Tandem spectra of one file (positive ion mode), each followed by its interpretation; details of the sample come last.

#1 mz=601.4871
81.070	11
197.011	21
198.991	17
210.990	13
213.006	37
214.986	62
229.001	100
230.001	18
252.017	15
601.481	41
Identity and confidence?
Fragments with one fitting formula: 81.070 C6H9+. RT = 304 s

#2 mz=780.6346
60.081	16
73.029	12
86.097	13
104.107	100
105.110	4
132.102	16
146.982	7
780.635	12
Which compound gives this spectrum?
C46H86NO8+; most likely C46H86NO8 as [M]+. No structure assigned. (p = 0.89). RT = 334 s

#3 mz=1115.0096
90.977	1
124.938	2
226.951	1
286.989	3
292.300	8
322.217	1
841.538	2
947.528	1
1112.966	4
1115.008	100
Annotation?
Unassigned. RT = 294 s

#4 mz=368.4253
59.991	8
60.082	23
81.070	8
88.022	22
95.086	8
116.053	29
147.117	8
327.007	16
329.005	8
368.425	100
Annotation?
C25H54N+; most likely C25H54N as [M]+. No structure assigned. RT = 278 s

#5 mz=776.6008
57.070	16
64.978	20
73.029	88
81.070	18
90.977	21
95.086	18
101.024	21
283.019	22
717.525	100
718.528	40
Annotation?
Fragments with one fitting formula: 101.024 C4H5O3+, 81.070 C6H9+, 73.029 C3H5O2+. RT = 336 s

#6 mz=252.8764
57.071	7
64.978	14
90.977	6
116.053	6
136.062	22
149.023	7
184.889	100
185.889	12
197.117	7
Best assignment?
Unknown. RT = 338 s

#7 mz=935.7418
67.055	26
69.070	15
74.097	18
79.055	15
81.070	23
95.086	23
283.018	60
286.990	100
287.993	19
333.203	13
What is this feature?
Fragments with one fitting formula: 95.086 C7H11+, 81.070 C6H9+, 67.055 C5H7+. RT = 328 s

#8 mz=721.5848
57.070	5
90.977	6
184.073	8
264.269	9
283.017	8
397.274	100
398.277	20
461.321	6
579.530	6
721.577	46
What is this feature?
Fragments with one fitting formula: 57.070 C4H9+. RT = 332 s

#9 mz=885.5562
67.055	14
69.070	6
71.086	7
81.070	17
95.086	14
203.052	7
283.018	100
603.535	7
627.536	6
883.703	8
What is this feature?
Fragments with one fitting formula: 95.086 C7H11+, 81.070 C6H9+, 67.055 C5H7+. RT = 332 s

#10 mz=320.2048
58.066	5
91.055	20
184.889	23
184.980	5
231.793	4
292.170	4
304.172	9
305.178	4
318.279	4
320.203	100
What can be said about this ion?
Fragments with one fitting formula: 91.055 C7H7+. Commonly read as 91.055 (benzyl or tropylium), though other structures fit. RT = 308 s

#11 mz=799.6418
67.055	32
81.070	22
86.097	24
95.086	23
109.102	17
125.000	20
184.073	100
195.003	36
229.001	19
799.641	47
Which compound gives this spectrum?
Fragments with one fitting formula: 95.086 C7H11+, 86.097 C5H12N+, 67.055 C5H7+. RT = 283 s

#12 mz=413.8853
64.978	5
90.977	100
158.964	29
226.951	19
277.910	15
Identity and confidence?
Likely inorganic or metal-containing ion. (p = 0.80). RT = 336 s

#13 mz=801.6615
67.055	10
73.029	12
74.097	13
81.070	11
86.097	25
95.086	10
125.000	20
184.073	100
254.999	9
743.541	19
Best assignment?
Fragments with one fitting formula: 86.097 C5H12N+, 74.097 C4H12N+, 73.029 C3H5O2+. RT = 326 s

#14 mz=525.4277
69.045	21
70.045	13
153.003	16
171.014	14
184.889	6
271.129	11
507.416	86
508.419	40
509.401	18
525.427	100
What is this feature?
Fragments with one fitting formula: 69.045 C3H5N2+. RT = 312 s

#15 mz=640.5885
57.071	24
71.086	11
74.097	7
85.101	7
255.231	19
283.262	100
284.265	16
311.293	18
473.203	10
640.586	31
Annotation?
Fragment formulas: 255.231 C16H31O2+, 85.101 C6H13+, 71.086 C5H11+, 57.071 C4H9+. Ion formula C39H78NO5+; adduct and structure open. RT = 287 s

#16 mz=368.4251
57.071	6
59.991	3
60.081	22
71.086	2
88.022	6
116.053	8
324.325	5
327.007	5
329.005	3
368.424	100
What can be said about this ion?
Peaks explained: 71.086 C5H11+, 60.081 C3H10N+, 57.071 C4H9+. [M]+ of C25H54N; a weak lead is docosyl(trimethyl)azanium, CCCCCCCCCCCCCCCCCCCCCC[N+](C)(C)C or something close to it. RT = 335 s

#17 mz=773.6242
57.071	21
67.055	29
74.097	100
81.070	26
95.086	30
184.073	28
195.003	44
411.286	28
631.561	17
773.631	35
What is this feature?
Probably PC O-36:2, C44H86NO7P, as [M+H]+. The selected precursor is its M+1 isotope peak. (p = 0.82). RT = 301 s

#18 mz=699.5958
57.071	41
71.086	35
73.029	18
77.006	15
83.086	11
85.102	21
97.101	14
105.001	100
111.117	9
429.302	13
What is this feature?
C42H83O5S+; most likely C42H82O5S as [M+H]+. No structure assigned. Likely class: Carboxylic acids and derivatives. (p = 0.88). RT = 285 s.
Ranked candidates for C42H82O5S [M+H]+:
- octadecyl 3-(3-octadecoxy-3-oxopropyl)sulfinylpropanoate, CCCCCCCCCCCCCCCCCCOC(=O)CCS(=O)CCC(=O)OCCCCCCCCCCCCCCCCCC, p=0.30
- CC(C)CCCCCCCCCCCCCCCOC(=O)CC[S+]([O-])CCC(=O)OCCCCCCCCCCCCCCCC(C)C (in silico), p=0.03
- not listed, p=0.67

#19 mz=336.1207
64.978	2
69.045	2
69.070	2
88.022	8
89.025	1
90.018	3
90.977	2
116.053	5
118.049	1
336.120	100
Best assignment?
Fragments with one fitting formula: 69.070 C5H9+, 69.045 C3H5N2+. RT = 285 s

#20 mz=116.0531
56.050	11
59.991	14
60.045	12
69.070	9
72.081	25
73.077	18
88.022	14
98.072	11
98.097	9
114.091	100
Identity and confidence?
Neutral losses: C2H4 to 88.022, C4H8 to 59.991. Main product ions: 88.022 C3H6NS+, 72.081 C4H10N+, 69.070 C5H9+, 59.991 CH2NS+, 56.050 C3H6N+. C5H10NS+; most likely C5H9NS as [M+H]+. No structure assigned. Much of the strong signal is not assigned to this ion. RT = 320 s

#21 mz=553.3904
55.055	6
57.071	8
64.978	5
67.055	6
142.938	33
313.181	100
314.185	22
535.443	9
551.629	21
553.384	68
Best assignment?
Fragments with one fitting formula: 67.055 C5H7+, 57.071 C4H9+. RT = 294 s

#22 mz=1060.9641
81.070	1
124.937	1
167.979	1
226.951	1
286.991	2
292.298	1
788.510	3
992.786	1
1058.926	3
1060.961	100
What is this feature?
Fragments with one fitting formula: 81.070 C6H9+. RT = 291 s

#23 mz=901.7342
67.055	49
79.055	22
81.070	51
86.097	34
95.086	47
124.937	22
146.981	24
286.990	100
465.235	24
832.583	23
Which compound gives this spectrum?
Fragments with one fitting formula: 95.086 C7H11+, 81.070 C6H9+, 67.055 C5H7+. RT = 333 s

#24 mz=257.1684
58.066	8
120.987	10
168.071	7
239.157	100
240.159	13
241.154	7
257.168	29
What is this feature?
Neutral losses: H2O to 239.157. Fragments with one fitting formula: 58.066 C3H8N+. RT = 298 s

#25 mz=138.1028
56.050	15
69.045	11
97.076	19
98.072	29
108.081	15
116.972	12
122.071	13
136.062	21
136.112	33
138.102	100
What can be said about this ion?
Fragment formulas: 122.071 C6H8N3+, 98.072 C4H8N3+, 97.076 C5H9N2+, 69.045 C3H5N2+, 56.050 C3H6N+. Ion formula C7H12N3+; adduct and structure open. (p = 0.99). RT = 301 s

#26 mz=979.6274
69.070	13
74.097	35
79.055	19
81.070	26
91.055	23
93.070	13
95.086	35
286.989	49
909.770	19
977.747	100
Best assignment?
Fragments with one fitting formula: 95.086 C7H11+, 81.070 C6H9+, 74.097 C4H12N+. RT = 326 s

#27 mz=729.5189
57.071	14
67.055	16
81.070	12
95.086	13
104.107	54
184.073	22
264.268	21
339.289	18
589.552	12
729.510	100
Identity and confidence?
Fragments with one fitting formula: 104.107 C5H14NO+, 67.055 C5H7+, 57.071 C4H9+. Commonly read as 104.107 (choline), though other structures fit. RT = 329 s

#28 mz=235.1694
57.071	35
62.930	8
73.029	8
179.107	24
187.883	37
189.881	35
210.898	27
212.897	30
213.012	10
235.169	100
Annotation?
Neutral losses: C4H8 to 179.107. Fragments: 179.107 C11H15O2+, 73.029 C3H5O2+, 57.071 C4H9+. C15H23O2+; most likely C15H22O2 as [M+H]+. No structure assigned. RT = 282 s

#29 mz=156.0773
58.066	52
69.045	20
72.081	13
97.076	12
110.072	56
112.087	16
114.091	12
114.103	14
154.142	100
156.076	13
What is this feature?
Neutral losses: CO2 to 112.087, CH2O2 to 110.072. Ion formula probably C6H10N3O2+. This scan alone may not settle the call. (p = 0.68). RT = 298 s.
Ranked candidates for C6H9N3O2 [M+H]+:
- histidine, NC(Cc1c[nH]cn1)C(=O)O, p=0.35
- not listed, p=0.65

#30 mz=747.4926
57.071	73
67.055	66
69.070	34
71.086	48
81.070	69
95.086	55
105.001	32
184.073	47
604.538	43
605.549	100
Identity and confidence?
Fragments with one fitting formula: 95.086 C7H11+, 81.070 C6H9+, 67.055 C5H7+. RT = 329 s

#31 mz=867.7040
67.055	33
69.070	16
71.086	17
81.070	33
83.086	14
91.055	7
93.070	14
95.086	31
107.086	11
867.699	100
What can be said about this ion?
Fragments with one fitting formula: 95.086 C7H11+, 81.070 C6H9+, 67.055 C5H7+. RT = 307 s

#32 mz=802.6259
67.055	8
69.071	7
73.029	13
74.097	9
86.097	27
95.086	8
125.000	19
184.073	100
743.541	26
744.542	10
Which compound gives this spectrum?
Ion formula probably C45H87NO8P+. The selected precursor is its M+2 isotope peak. (p = 0.50). RT = 327 s

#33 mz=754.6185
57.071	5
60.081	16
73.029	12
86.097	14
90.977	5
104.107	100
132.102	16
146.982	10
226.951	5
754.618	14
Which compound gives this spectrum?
Assigned ions: 104.107 C5H14NO+, 60.081 C3H10N+. Ion formula probably C44H84NO8+. RT = 335 s

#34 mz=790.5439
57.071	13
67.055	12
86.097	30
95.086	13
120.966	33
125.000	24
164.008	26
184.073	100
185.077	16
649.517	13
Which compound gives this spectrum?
Fragments with one fitting formula: 95.086 C7H11+, 86.097 C5H12N+, 67.055 C5H7+. RT = 331 s

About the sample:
Acquired on: Q Exactive Plus
Method: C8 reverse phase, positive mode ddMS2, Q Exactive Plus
Run type: standard
Data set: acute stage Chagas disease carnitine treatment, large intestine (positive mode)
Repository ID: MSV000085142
